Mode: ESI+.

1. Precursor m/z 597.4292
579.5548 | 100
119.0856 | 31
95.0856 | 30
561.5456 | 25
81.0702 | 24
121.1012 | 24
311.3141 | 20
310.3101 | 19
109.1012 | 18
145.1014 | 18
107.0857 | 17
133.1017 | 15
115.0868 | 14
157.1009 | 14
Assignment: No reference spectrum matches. No formula scored well. Low-mass fragments fit 157.1009 C12H13+, 145.1014 C11H13+, 133.1017 C10H13+, 121.1012 C9H13+, 119.0856 C9H11+, 115.0868 C5H11N2O+, 109.1012 C8H13+, 107.0857 C8H11+, 95.0856 C7H11+, 81.0702 C6H9+. Retention 11.3 min.

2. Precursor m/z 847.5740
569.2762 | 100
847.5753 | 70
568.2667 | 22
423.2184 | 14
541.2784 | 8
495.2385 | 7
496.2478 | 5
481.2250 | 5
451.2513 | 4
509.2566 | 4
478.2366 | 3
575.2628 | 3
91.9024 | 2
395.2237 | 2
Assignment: C53H75N4O5+; most likely C53H74N4O5 as [M+H]+. No structure assigned. A better scan would help confirm this. (p = 0.75). Retention 11.3 min.
Peak formulas, by exact mass: m/z 481.2250 C29H29N4O3+; m/z 495.2385 C30H31N4O3+; m/z 496.2478 C32H34NO4+; m/z 541.2784 C32H37N4O4+; m/z 568.2667 C33H36N4O5+•; m/z 569.2762 C33H37N4O5+; m/z 847.5753 precursor

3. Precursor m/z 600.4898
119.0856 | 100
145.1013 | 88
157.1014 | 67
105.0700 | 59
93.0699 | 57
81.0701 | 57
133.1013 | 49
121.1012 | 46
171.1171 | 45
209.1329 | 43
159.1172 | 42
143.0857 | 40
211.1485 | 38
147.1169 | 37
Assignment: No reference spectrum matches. No formula scored well. Low-mass fragments fit 171.1171 C13H15+, 159.1172 C12H15+, 157.1014 C12H13+, 147.1169 C11H15+, 145.1013 C11H13+, 143.0857 C11H11+, 133.1013 C10H13+, 121.1012 C9H13+, 119.0856 C9H11+, 105.0700 C8H9+, 93.0699 C7H9+, 81.0701 C6H9+. Retention 11.3 min.

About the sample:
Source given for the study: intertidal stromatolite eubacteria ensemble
MS platform: Q Exactive
Preparation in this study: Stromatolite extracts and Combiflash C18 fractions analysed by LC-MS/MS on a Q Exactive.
Material: stromatolite
Setting: intertidal pool
Flag: 3
Study: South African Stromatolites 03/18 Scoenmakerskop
